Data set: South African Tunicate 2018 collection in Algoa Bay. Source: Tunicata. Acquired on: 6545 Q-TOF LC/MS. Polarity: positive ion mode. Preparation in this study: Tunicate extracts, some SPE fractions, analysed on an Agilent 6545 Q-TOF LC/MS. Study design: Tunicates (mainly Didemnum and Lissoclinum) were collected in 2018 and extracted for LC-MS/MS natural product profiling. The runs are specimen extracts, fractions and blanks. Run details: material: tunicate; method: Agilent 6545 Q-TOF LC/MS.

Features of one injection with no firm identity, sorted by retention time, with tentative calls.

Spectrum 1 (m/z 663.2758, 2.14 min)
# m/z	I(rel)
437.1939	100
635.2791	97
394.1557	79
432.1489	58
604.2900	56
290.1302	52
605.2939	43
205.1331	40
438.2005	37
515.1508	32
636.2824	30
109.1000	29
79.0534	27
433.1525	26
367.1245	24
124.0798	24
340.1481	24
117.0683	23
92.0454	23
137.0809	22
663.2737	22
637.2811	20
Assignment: Losses from the precursor: CO to 635.2791. Low-mass fragments fit 79.0534 C6H7+.

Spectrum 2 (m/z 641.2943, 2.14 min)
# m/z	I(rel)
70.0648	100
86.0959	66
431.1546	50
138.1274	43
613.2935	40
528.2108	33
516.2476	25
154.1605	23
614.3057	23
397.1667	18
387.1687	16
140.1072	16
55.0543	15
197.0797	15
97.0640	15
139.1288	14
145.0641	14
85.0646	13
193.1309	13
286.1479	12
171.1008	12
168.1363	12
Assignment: Low-mass fragments fit 140.1072 C8H14NO+, 138.1274 C9H16N+, 86.0959 C5H12N+, 70.0648 C4H8N+, 55.0543 C4H7+.

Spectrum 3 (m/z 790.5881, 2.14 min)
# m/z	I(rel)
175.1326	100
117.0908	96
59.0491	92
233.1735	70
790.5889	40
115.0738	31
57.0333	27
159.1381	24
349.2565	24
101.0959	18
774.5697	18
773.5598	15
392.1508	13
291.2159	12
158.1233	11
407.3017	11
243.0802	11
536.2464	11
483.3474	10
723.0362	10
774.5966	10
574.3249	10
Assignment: [M+NH4]+ of C39H80O14, probably CC(O)COC(C)COC(C)COC(C)COC(C)COC(C)COC(C)COC(C)COC(C)COC(C)COC(C)COC(C)COC(C)CO. Confidence 0.71.
Peak assignments: 790.5889: C39H84NO14+ precursor; 773.5598: C39H81O14+ (NH3 lost); 407.3017: C21H43O7+; 349.2565: C18H37O6+; 291.2159: C15H31O5+; 243.0802: C18H11O+; 233.1735: C12H25O4+; 175.1326: C9H19O3+; 159.1381: C9H19O2+; 117.0908: C6H13O2+; 101.0959: C6H13O+; 59.0491: C3H7O+; 57.0333: C3H5O+
Chance of each structure for C39H80O14 [M+NH4]+: CC(O)COC(C)COC(C)COC(C)COC(C)COC(C)COC(C)COC(C)COC(C)COC(C)COC(C)COC(C)COC(C)CO: 71%; something else: 29%

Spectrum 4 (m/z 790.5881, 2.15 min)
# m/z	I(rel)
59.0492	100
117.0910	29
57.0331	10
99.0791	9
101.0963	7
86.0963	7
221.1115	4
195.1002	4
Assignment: [M+NH4]+ of C39H80O14, probably CC(O)COC(C)COC(C)COC(C)COC(C)COC(C)COC(C)COC(C)COC(C)COC(C)COC(C)COC(C)COC(C)CO. Confidence 0.72.
Peak assignments: 117.0910: C6H13O2+; 101.0963: C6H13O+; 59.0492: C3H7O+; 57.0331: C3H5O+
Chance of each structure for C39H80O14 [M+NH4]+: CC(O)COC(C)COC(C)COC(C)COC(C)COC(C)COC(C)COC(C)COC(C)COC(C)COC(C)COC(C)COC(C)CO: 72%; something else: 28%

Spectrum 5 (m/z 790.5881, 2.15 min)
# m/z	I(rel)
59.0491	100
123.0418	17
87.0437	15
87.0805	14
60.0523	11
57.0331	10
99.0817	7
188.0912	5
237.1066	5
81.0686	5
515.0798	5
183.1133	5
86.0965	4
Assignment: Tentatively CC(O)COC(C)COC(C)COC(C)COC(C)COC(C)COC(C)COC(C)COC(C)COC(C)COC(C)COC(C)COC(C)CO (C39H80O14, [M+NH4]+). A better scan would help confirm this. Confidence 0.66.
Peak assignments: 188.0912: C8H14NO4+; 87.0805: C5H11O+; 87.0437: C4H7O2+; 59.0491: C3H7O+; 57.0331: C3H5O+
Chance of each structure for C39H80O14 [M+NH4]+: CC(O)COC(C)COC(C)COC(C)COC(C)COC(C)COC(C)COC(C)COC(C)COC(C)COC(C)COC(C)COC(C)CO: 66%; something else: 34%

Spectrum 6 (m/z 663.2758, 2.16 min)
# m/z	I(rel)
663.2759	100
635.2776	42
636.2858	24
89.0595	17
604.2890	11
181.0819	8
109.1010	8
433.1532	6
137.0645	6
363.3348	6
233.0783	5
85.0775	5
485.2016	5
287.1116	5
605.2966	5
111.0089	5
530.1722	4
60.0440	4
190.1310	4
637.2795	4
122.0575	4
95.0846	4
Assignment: Low-mass fragments fit 109.1010 C8H13+, 95.0846 C7H11+, 89.0595 C4H9O2+, 60.0440 C2H6NO+.

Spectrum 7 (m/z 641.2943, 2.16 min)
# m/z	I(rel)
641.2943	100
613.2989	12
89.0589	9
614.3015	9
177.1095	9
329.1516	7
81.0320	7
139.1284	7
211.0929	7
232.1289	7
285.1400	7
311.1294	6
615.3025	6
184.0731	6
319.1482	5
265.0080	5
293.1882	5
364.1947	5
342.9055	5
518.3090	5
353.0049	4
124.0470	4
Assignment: Losses from the precursor: CO to 613.2989. Low-mass fragments fit 89.0589 C4H9O2+.

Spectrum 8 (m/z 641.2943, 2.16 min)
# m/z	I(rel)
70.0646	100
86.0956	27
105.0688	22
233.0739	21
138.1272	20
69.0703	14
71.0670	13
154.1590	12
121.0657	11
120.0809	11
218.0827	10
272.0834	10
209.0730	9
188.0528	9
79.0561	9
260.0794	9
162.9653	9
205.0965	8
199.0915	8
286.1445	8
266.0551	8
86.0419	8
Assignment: Low-mass fragments fit 154.1590 C10H20N+, 138.1272 C9H16N+, 120.0809 C8H10N+, 86.0956 C5H12N+, 70.0646 C4H8N+, 69.0703 C5H9+.

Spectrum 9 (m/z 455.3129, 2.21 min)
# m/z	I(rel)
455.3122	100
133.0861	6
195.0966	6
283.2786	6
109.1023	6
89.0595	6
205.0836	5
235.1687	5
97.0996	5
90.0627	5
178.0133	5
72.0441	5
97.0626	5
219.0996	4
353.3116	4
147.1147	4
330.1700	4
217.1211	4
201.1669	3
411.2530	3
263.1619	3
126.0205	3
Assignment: Best ion formula, uncertain: C27H44NaO4+. Another ion of the same compound would help confirm this.

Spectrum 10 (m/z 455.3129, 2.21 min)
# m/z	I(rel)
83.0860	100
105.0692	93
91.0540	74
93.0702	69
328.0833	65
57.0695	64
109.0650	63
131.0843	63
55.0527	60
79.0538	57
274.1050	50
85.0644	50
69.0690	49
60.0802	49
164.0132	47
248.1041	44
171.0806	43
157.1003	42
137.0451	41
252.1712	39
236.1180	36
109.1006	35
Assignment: Best ion formula, uncertain: C27H44NaO4+. Confidence 0.66.
Peak assignments: 252.1712: C15H24O3+•; 171.0806: C12H11O+; 157.1003: C12H13+; 109.1006: C8H13+; 109.0650: C7H9O+; 105.0692: C8H9+; 93.0702: C7H9+; 91.0540: C7H7+; 85.0644: C5H9O+; 83.0860: C6H11+; 79.0538: C6H7+; 69.0690: C5H9+; 57.0695: C4H9+

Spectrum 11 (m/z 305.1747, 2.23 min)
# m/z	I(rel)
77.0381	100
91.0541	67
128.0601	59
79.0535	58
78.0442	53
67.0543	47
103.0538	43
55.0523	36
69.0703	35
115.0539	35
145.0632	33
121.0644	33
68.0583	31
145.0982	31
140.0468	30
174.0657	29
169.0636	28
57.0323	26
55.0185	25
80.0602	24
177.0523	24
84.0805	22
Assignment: Low-mass fragments fit 115.0539 C9H7+, 103.0538 C8H7+, 91.0541 C7H7+, 84.0805 C5H10N+, 79.0535 C6H7+, 77.0381 C6H5+, 69.0703 C5H9+, 67.0543 C5H7+, 55.0185 C3H3O+.

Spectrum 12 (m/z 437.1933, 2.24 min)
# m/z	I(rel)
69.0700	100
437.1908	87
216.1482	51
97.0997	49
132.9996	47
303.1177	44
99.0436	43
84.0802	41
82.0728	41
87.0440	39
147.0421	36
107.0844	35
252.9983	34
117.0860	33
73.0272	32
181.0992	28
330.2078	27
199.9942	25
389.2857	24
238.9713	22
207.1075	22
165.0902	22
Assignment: Low-mass fragments fit 87.0440 C4H7O2+, 84.0802 C5H10N+, 69.0700 C5H9+.

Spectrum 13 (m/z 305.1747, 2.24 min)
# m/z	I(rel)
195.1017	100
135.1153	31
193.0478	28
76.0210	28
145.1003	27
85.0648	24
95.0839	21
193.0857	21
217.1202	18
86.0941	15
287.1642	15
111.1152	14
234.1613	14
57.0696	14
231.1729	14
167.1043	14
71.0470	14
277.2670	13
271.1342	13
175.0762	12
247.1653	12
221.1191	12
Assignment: Best ion formula, uncertain: C18H25O4+. Confidence 0.90.
Peak assignments: 287.1642: C18H23O3+ (H2O lost); 271.1342: C17H19O3+ (CH6O lost); 234.1613: C15H22O2+•; 195.1017: C11H15O3+ (C7H10O lost); 193.0857: C11H13O3+ (C7H12O lost); 175.0762: C11H11O2+ (C7H14O2 lost); 145.1003: C11H13+ (C7H12O4 lost); 85.0648: C5H9O+; 57.0696: C4H9+

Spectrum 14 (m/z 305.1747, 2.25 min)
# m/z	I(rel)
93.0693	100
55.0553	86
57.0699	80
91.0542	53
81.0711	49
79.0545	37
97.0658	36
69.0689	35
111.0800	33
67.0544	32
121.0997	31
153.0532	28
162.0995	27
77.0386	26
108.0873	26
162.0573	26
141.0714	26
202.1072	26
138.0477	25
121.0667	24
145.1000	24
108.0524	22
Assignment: Ion formula C18H25O4+; adduct and structure open.

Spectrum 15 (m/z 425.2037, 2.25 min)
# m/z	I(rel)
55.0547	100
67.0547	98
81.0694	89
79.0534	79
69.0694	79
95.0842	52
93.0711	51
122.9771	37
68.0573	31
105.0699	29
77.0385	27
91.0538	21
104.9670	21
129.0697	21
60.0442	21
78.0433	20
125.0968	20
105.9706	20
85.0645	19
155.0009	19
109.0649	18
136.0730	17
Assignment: Low-mass fragments fit 129.0697 C10H9+, 125.0968 C8H13O+, 109.0649 C7H9O+, 105.0699 C8H9+, 91.0538 C7H7+, 81.0694 C6H9+, 79.0534 C6H7+, 77.0385 C6H5+, 69.0694 C5H9+, 67.0547 C5H7+, 60.0442 C2H6NO+, 55.0547 C4H7+.

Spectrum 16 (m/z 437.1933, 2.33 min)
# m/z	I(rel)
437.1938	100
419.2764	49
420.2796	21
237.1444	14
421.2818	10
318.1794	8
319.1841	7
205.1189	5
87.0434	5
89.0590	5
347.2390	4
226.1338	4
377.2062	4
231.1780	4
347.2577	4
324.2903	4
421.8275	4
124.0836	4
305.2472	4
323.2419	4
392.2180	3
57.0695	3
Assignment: Best ion formula, uncertain: C24H30NaO6+. A better scan would help confirm this.

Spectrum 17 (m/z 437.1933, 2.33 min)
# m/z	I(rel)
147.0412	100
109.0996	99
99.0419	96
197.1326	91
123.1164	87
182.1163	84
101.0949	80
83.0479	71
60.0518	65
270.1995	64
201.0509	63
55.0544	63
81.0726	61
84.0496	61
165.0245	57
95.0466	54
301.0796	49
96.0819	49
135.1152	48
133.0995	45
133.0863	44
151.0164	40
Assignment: Best ion formula, uncertain: C24H30NaO6+.

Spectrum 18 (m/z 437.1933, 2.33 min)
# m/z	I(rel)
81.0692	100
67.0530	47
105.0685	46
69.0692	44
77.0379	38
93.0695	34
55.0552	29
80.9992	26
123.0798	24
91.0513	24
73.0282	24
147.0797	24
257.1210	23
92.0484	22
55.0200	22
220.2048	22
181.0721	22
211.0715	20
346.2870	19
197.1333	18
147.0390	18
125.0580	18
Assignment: Low-mass fragments fit 93.0695 C7H9+, 81.0692 C6H9+, 77.0379 C6H5+, 73.0282 C3H5O2+, 69.0692 C5H9+.

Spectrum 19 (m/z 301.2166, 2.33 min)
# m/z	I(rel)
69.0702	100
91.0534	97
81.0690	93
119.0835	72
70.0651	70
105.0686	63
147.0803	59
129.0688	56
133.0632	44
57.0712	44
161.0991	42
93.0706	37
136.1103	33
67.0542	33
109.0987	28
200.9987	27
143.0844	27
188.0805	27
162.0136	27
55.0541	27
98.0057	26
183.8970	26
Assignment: Low-mass fragments fit 93.0706 C7H9+, 91.0534 C7H7+, 81.0690 C6H9+, 70.0651 C4H8N+, 69.0702 C5H9+, 67.0542 C5H7+, 55.0541 C4H7+.

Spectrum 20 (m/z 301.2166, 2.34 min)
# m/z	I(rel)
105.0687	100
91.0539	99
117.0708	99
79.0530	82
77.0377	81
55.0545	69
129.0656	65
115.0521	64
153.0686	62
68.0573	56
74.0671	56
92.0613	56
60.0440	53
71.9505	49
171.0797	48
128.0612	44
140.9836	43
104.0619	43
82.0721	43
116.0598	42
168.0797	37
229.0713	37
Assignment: Best ion formula, uncertain: C20H29O2+.

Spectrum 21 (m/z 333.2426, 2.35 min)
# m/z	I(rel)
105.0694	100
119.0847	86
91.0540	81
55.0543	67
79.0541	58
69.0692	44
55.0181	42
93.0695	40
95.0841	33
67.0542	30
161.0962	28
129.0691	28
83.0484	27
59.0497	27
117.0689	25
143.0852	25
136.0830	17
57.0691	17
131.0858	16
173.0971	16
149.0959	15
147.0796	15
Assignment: Ion formula C21H33O3+; adduct and structure open. A better scan would help confirm this. Confidence 0.96.
Peak assignments: 161.0962: C11H13O+ (C10H20O2 lost); 149.0959: C10H13O+ (C11H20O2 lost); 147.0796: C10H11O+ (C11H22O2 lost); 143.0852: C11H11+ (C10H22O3 lost); 131.0858: C10H11+; 129.0691: C10H9+; 119.0847: C9H11+; 117.0689: C9H9+; 105.0694: C8H9+; 93.0695: C7H9+; 91.0540: C7H7+; 83.0484: C5H7O+; 79.0541: C6H7+; 69.0692: C5H9+; 67.0542: C5H7+; 59.0497: C3H7O+; 57.0691: C4H9+; 55.0543: C4H7+; 55.0181: C3H3O+

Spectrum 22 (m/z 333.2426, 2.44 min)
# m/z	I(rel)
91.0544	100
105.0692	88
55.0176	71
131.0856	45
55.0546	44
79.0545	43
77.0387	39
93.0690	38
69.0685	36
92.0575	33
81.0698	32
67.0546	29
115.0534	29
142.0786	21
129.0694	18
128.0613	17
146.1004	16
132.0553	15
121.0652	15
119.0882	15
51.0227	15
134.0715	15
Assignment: C21H33O3+; most likely C21H32O3 as [M+H]+. No structure assigned. Confidence 0.83.
Peak assignments: 142.0786: C11H10+•; 131.0856: C10H11+; 129.0694: C10H9+; 128.0613: C10H8+•; 121.0652: C8H9O+; 115.0534: C9H7+; 105.0692: C8H9+; 93.0690: C7H9+; 91.0544: C7H7+; 81.0698: C6H9+; 79.0545: C6H7+; 77.0387: C6H5+; 67.0546: C5H7+; 55.0546: C4H7+; 55.0176: C3H3O+; 51.0227: C4H3+
